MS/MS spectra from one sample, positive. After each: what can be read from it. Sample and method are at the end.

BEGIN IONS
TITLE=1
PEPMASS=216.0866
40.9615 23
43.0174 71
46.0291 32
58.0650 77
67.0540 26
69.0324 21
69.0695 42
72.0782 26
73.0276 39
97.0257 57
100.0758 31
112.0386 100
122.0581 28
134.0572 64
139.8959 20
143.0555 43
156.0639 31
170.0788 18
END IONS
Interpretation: Tentative composition C9H14NO5+. RT = 2232 s.
Peak assignments: 43.0174 = C2H3O+; 46.0291 = CH4NO+; 58.0650 = C3H8N+; 67.0540 = C5H7+; 69.0695 = C5H9+; 73.0276 = C3H5O2+; 100.0758 = C5H10NO+; 112.0386 = C5H6NO2+

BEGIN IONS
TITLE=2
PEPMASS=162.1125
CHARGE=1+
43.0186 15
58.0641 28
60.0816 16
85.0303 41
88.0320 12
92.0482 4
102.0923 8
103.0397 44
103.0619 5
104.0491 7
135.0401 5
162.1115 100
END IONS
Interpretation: The ion is C7H16NO3+. Class: Organonitrogen compounds. This scan alone may not settle the call. RT = 2236 s.
Peak assignments: 43.0186 = C2H3O+; 58.0641 = C3H8N+; 60.0816 = C3H10N+; 103.0397 = C4H7O3+ (C3H9N lost); 162.1115 = C7H16NO3+ (precursor)

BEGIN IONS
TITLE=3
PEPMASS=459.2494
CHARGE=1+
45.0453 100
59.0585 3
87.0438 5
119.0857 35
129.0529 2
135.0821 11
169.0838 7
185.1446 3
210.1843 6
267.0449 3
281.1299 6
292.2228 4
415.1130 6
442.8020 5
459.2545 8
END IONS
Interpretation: Fragments with one fitting formula: 119.0857 C9H11+, 87.0438 C4H7O2+. No confident formula. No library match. RT = 2238 s

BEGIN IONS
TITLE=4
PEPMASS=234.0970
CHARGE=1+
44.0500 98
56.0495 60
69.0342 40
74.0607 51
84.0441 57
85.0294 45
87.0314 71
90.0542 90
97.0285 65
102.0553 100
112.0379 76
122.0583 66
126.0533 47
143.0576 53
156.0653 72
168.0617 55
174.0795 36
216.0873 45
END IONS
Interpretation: The ion is C9H16NO6+. Class: Carboxylic acids and derivatives. This scan alone may not settle the call. RT = 2245 s.
Peak assignments: 44.0500 = C2H6N+; 56.0495 = C3H6N+; 69.0342 = C4H5O+; 74.0607 = C3H8NO+; 84.0441 = C4H6NO+; 90.0542 = C3H8NO2+; 97.0285 = C5H5O2+; 102.0553 = C4H8NO2+; 156.0653 = C7H10NO3+ (C2H6O3 lost); 216.0873 = C9H14NO5+ (H2O lost)

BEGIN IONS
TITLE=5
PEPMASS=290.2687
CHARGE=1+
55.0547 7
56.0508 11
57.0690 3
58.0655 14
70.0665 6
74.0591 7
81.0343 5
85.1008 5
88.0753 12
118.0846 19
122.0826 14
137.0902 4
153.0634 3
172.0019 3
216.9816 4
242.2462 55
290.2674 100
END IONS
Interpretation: The ion is C16H36NO3+. This scan alone may not settle the call. RT = 2253 s

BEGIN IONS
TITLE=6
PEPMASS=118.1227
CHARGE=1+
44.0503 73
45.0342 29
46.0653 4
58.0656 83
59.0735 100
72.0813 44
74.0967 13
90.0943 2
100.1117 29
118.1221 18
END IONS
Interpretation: Likely N,N-Diethylethanolamine, CCN(CC)CCO (C6H15NO, [M+H]+). Class: Organonitrogen compounds. RT = 2257 s.
Possible structures for C6H15NO [M+H]+ (probability): N,N-Diethylethanolamine, CCN(CC)CCO: 0.80; something else: 0.20
Peak assignments: 44.0503 = C2H6N+ (C4H10O lost); 45.0342 = C2H5O+ (C4H11N lost); 58.0656 = C3H8N+ (C3H8O lost); 72.0813 = C4H10N+ (C2H6O lost); 74.0967 = C4H12N+ (C2H4O lost); 100.1117 = C6H14N+ (H2O lost); 118.1221 = C6H16NO+ (precursor)

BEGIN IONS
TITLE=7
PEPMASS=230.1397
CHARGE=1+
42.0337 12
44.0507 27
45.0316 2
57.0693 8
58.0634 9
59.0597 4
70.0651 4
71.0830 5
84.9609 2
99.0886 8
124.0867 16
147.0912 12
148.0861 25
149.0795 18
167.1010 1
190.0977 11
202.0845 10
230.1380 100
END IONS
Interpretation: Fragments with one fitting formula: 148.0861 C8H10N3+, 147.0912 C9H11N2+, 124.0867 C6H10N3+, 70.0651 C4H8N+, 59.0597 C2H7N2+, 57.0693 C4H9+, 42.0337 C2H4N+. No confident formula. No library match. RT = 2258 s

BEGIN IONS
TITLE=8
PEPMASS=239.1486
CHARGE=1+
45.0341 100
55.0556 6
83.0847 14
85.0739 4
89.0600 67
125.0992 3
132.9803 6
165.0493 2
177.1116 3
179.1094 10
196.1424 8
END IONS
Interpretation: [M+H]+ of C10H22O6; probably pentaethylene glycol, OCCOCCOCCOCCOCCO or a near isomer. Class: Organooxygen compounds. RT = 2259 s.
Possible structures for C10H22O6 [M+H]+ (probability): pentaethylene glycol, OCCOCCOCCOCCOCCO: 0.37; something else: 0.63
Peak assignments: 45.0341 = C2H5O+; 83.0847 = C6H11+; 89.0600 = C4H9O2+

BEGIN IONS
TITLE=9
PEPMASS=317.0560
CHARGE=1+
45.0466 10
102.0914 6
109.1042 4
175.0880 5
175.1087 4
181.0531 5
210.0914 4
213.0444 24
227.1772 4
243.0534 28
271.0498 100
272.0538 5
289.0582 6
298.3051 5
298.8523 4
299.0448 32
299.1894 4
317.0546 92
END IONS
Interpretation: Precursor loses H2O to 299.0448, CH2O2 to 271.0498. Formula candidates: C9H19O8P2+ (score 0.57, explains 57%); C10H13N4O6S+ (score 0.18, explains 54%). If right, neutral C9H18O8P2, [M+H]+. If C9H19O8P2+: fragments: 299.0448 C9H17O7P2+, 289.0582 C8H19O7P2+, 271.0498 C8H17O6P2+, 243.0534 C7H17O5P2+, 213.0444 C6H15O4P2+. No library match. RT = 2262 s

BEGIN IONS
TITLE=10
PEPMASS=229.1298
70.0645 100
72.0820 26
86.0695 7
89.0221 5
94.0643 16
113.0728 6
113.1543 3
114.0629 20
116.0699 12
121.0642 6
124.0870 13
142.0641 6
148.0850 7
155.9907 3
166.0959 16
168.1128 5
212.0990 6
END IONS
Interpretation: C9H17N4O3+; most likely C9H16N4O3 as [M+H]+. No structure assigned. Class: Carboxylic acids and derivatives. This scan alone may not settle the call. RT = 2263 s.
Possible structures for C9H16N4O3 [M+H]+ (probability): CC1NC(=NCCCC(N)C(=O)O)N=C1O: 0.15; something else: 0.85
Peak assignments: 70.0645 = C4H8N+; 94.0643 = C6H8N+; 116.0699 = C5H10NO2+; 124.0870 = C6H10N3+; 168.1128 = C8H14N3O+ (CH3NO2 lost)

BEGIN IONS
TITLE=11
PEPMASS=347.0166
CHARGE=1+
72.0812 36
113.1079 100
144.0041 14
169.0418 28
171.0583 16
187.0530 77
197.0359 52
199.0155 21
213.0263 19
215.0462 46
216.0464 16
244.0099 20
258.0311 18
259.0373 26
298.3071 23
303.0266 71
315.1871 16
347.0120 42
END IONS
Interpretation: Precursor loses CO2 to 303.0266. Fragments with one fitting formula: 113.1079 C6H13N2+, 72.0812 C4H10N+. No confident formula. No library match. RT = 2264 s

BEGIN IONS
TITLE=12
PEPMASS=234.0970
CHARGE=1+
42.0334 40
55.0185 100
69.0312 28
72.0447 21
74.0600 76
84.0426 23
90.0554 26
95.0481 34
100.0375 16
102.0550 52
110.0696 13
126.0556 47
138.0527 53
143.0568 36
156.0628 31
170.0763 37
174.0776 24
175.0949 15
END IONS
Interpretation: C9H16NO6+; most likely C9H15NO6 as [M+H]+. No structure assigned. RT = 2280 s.
Possible structures for C9H15NO6 [M+H]+ (probability): CC(=O)NC1C2OCC(CO)(O2)C(O)C1O: 0.13; C=CC(=O)NC1OC(CO)C(O)C(O)C1O: 0.06; C=CC(=O)NC1C(O)OC(CO)C(O)C1O (in silico): 0.03; something else: 0.78
Peak assignments: 42.0334 = C2H4N+; 55.0185 = C3H3O+; 72.0447 = C3H6NO+; 74.0600 = C3H8NO+; 90.0554 = C3H8NO2+; 95.0481 = C6H7O+; 102.0550 = C4H8NO2+; 126.0556 = C6H8NO2+

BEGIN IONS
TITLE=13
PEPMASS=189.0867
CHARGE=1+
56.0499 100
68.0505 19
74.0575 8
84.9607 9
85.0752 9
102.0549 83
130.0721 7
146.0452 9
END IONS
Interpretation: C7H13N2O4+; most likely C7H12N2O4 as [M+H]+. No structure assigned. Class: Carboxylic acids and derivatives. RT = 2280 s.
Possible structures for C7H12N2O4 [M+H]+ (probability): 2-[3-(carboxymethyl)imidazolidin-1-yl]acetic acid, O=C(O)CN1CCN(CC(=O)O)C1: 0.14; something else: 0.86
Peak assignments: 56.0499 = C3H6N+; 85.0752 = C4H9N2+; 102.0549 = C4H8NO2+ (C3H5NO2 lost); 146.0452 = C5H8NO4+ (C2H5N lost)

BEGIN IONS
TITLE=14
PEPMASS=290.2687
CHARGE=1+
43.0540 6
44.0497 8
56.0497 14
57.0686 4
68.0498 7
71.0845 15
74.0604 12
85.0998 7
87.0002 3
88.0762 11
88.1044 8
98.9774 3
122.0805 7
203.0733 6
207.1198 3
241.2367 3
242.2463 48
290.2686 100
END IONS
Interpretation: C16H36NO3+; most likely C16H35NO3 as [M+H]+. No structure assigned. RT = 2288 s.
Possible structures for C16H35NO3 [M+H]+ (probability): N,N-bis(2-hydroxyethyl)dodecan-1-amine oxide, CCCCCCCCCCCC[N+]([O-])(CCO)CCO: 0.29; something else: 0.71
Peak assignments: 43.0540 = C3H7+; 44.0497 = C2H6N+; 56.0497 = C3H6N+; 68.0498 = C4H6N+; 71.0845 = C5H11+; 74.0604 = C3H8NO+; 88.0762 = C4H10NO+; 122.0805 = C4H12NO3+; 242.2463 = C15H32NO+ (CH4O2 lost); 290.2686 = C16H36NO3+ (precursor)

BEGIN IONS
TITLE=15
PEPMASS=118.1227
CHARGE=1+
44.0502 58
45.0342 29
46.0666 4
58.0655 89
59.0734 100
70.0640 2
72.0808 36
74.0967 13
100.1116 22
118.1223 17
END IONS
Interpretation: Likely N,N-Diethylethanolamine, CCN(CC)CCO (C6H15NO, [M+H]+). RT = 2290 s.
Possible structures for C6H15NO [M+H]+ (probability): N,N-Diethylethanolamine, CCN(CC)CCO: 0.80; something else: 0.20
Peak assignments: 44.0502 = C2H6N+ (C4H10O lost); 45.0342 = C2H5O+ (C4H11N lost); 58.0655 = C3H8N+ (C3H8O lost); 72.0808 = C4H10N+ (C2H6O lost); 74.0967 = C4H12N+ (C2H4O lost); 100.1116 = C6H14N+ (H2O lost); 118.1223 = C6H16NO+ (precursor)

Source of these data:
Organism or sample type: Homo sapiens
Instrument: 6545 Q-TOF LC/MS
Study design: The study tests how chromatographic conditions affect compound identification in untargeted metabolomics of human samples. HILIC and reversed-phase LC were compared while varying injection volume, sample dilution, gradient length and iterative acquisition.
Dose: 12 uL injection
Title: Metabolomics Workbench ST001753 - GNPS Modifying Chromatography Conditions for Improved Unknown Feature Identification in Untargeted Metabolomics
Keywords: GNPS
Repository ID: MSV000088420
